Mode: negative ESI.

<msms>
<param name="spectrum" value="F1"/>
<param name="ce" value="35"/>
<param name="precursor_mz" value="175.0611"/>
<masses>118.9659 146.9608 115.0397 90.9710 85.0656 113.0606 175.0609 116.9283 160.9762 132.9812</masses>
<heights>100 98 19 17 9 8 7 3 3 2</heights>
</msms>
Ion formula C7H11O5-; adduct and structure open. Some main peaks are unassigned, so the spectrum may be mixed. The spectrum may be mixed. tR 384 s.

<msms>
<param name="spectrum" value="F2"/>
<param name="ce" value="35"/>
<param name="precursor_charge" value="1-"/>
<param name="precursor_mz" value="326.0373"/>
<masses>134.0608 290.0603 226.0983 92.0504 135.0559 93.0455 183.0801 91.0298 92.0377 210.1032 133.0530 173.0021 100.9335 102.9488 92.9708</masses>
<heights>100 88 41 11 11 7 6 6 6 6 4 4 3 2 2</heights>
<ion>"C8H8NO- (piece *c1ccc(NC(C)=O)cc1)" "C13H12N3O3S- (HCl lost)" "C13H12N3O- (HClO2S lost)" "C6H6N-" "C7H7N2O-" "C5H5N2- (piece *Nc1ccccn1)" "" "C5H3N2- (piece *Nc1ccccn1)" "" "C13H12N3-" "" "" "" "" ""</ion>
</msms>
Likely CC(=O)Nc1ccc(S(=O)(=O)Nc2ccccn2)cc1 (C13H13N3O3S, [M+Cl]-). tR 386 s.
Structure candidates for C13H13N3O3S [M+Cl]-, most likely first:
- CC(=O)Nc1ccc(S(=O)(=O)Nc2ccccn2)cc1 (77%)
- none of these (23%)

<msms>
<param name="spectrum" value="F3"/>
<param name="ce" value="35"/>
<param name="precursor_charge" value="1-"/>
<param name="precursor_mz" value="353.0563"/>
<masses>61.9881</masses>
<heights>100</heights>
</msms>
Best ion formula, uncertain: C13H13N4O6S-. tR 391 s.

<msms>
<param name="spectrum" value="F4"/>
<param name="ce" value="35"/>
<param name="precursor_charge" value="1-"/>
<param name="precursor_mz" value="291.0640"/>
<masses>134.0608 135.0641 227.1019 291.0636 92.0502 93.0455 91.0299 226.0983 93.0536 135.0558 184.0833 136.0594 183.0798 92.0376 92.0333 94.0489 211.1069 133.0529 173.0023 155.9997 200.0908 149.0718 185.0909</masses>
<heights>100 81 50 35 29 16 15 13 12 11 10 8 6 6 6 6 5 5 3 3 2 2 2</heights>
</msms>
Likely CC(=O)Nc1ccc(S(=O)(=O)Nc2ccccn2)cc1 (C13H13N3O3S, [M-H]-). The selected precursor is its M+1 isotope peak. tR 385 s.

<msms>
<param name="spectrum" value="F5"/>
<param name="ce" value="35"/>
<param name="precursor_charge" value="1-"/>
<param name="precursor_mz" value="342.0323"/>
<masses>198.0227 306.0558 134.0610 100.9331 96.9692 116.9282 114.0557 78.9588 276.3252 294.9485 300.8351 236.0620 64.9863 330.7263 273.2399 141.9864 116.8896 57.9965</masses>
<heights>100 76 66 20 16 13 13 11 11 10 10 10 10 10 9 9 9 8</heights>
<ion>"C8H8NO3S-" "" "C8H8NO-" "" "CH2ClO3-" "" "C5H8NO2-" "CClO2-" "" "" "" "C11H12N2O2S-•" "" "" "" "" "" ""</ion>
</msms>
Best ion formula, uncertain: C13H13ClN3O4S-. tR 402 s.

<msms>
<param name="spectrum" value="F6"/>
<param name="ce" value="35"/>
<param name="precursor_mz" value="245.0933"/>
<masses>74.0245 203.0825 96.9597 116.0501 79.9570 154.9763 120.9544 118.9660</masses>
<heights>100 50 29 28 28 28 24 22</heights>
<ion>"C2H4NO2-" "C11H11N2O2- (C2H2O lost)" "" "C8H6N-" "" "" "" ""</ion>
</msms>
[M-H]- of C13H14N2O3; best candidate, uncertain: N-Acetyltryptophan, CC(=O)NC(Cc1c[nH]c2ccccc12)C(=O)O. tR 466 s.
Structure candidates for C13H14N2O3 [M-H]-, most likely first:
- N-Acetyltryptophan, CC(=O)NC(Cc1c[nH]c2ccccc12)C(=O)O (53%)
- none of these (47%)

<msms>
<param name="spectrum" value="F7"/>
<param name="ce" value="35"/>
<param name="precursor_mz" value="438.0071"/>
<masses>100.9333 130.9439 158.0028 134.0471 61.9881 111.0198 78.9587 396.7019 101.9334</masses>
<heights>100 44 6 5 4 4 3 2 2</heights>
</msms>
Likely inorganic or metal-containing ion. tR 402 s.

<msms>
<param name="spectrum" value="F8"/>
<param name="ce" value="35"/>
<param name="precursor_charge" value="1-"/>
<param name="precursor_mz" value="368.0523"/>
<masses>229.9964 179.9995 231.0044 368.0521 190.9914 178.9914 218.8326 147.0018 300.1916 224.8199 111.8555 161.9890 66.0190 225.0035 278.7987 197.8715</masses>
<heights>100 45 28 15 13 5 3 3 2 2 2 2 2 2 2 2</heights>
<ion>"C8H4F2N2O2S-•" "C7H4N2O2S-•" "C8H5F2N2O2S-" "precursor" "" "" "" "" "" "" "" "" "" "" "" ""</ion>
</msms>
Ion C15H12F2N3O4S-, likely [M-H]- of C15H13F2N3O4S; structure open. tR 448 s.
Structure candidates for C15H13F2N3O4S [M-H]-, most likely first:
- COc1c(CS(=O)c2nc3ccc(OC(F)F)cc3[nH]2)[nH]ccc1=O (24%)
- COc1ccnc(CS(=O)c2nc3ccc(OC(F)F)cc3[nH]2)c1O (in silico) (4%)
- none of these (72%)

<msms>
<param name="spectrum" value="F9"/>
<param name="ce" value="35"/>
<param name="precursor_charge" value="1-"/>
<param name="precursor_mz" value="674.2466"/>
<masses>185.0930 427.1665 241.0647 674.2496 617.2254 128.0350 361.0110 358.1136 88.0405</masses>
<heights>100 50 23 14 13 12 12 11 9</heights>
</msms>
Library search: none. Formula: undetermined. tR 344 s.

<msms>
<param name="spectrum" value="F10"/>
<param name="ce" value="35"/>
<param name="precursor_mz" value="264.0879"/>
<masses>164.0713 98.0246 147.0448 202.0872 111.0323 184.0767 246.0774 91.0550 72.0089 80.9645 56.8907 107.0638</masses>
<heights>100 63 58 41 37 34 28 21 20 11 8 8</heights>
<ion>"C9H10NO2-" "C4H4NO2-" "C9H7O2-" "C12H12NO2- (CH2O3 lost)" "C5H5NO2-•" "C12H10NO- (CH4O4 lost)" "C13H12NO4- (H2O lost)" "C7H7-" "C2H2NO2-" "" "" ""</ion>
</msms>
[M-H]- of C13H15NO5; best candidate, uncertain: N-succinyl-phenylalanine, O=C(O)CCC(=O)NC(Cc1ccccc1)C(=O)O. tR 462 s.
Structure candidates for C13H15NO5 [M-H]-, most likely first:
- N-succinyl-phenylalanine, O=C(O)CCC(=O)NC(Cc1ccccc1)C(=O)O (68%)
- none of these (32%)

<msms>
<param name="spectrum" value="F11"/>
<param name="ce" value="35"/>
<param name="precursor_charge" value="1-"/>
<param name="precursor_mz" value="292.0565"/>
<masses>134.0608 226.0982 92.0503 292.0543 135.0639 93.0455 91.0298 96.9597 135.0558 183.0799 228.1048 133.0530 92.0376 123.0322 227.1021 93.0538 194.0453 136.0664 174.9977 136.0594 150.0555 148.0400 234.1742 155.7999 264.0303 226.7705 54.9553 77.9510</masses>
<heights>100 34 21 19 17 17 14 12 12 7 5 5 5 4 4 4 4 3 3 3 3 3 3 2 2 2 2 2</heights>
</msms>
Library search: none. Formula: undetermined. tR 386 s.

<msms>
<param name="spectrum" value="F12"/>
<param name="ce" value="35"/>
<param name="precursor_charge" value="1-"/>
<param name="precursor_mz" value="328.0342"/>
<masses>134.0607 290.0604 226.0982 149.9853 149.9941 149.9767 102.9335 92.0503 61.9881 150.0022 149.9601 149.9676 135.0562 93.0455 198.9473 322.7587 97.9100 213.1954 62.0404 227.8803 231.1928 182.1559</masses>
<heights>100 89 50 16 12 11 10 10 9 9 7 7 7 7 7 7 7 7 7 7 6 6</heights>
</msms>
Likely CC(=O)Nc1ccc(S(=O)(=O)Nc2ccccn2)cc1 (C13H13N3O3S, [M+Cl]-). The selected precursor is its M+2 isotope peak. tR 386 s.

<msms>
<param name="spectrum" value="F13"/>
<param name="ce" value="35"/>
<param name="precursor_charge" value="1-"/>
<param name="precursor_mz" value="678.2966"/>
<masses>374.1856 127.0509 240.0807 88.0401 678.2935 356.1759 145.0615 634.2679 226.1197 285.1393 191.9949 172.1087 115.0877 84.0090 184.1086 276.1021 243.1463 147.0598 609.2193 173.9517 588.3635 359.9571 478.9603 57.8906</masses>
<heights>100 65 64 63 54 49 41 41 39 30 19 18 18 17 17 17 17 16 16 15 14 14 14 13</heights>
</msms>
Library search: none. Formula: undetermined. tR 416 s.

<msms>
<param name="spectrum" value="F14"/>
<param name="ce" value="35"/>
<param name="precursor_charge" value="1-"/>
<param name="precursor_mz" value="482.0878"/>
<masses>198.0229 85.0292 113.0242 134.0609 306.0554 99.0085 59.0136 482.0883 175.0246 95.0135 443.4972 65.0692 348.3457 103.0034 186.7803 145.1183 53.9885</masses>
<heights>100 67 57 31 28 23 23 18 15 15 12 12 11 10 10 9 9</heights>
<ion>"C8H8NO3S-" "C4H5O2-" "C5H5O3-" "C8H8NO-" "C13H12N3O4S-" "C4H3O3-" "C2H3O2-" "precursor" "C6H7O6-" "C5H3O2-" "" "" "" "C3H3O4-" "" "" ""</ion>
</msms>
Best ion formula, uncertain: C19H20N3O10S-. tR 365 s.
Structure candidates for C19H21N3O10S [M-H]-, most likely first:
- CC(=O)Nc1ccc(S(=O)(=O)Nc2ccc(OC3OC(C(=O)O)C(O)C(O)C3O)cn2)cc1 (25%)
- none of these (75%)

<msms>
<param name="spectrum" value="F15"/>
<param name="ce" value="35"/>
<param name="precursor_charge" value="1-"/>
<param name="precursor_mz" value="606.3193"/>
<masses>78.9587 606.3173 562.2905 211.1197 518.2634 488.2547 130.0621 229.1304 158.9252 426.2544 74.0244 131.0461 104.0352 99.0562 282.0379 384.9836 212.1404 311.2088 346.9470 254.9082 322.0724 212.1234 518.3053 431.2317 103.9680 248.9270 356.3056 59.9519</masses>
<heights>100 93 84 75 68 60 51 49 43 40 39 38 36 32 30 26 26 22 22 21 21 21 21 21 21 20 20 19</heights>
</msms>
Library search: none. Formula: undetermined. Mass differences fit C6H12O6 to 426.2544. tR 368 s.

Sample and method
Species: Homo sapiens
Acquired on: Thermo Fusion Tribrid Orbitrap
Treatment: before FMT-AID
Material: colon biopsy
Clinical group: ulcerative colitis
Run details: factor: Pre-FMT; chromatography: Reversed phase; ACQUITY UPLC CSH C18 (100 x 1 mm, 1.7 um); sample source: Biopsy
Study: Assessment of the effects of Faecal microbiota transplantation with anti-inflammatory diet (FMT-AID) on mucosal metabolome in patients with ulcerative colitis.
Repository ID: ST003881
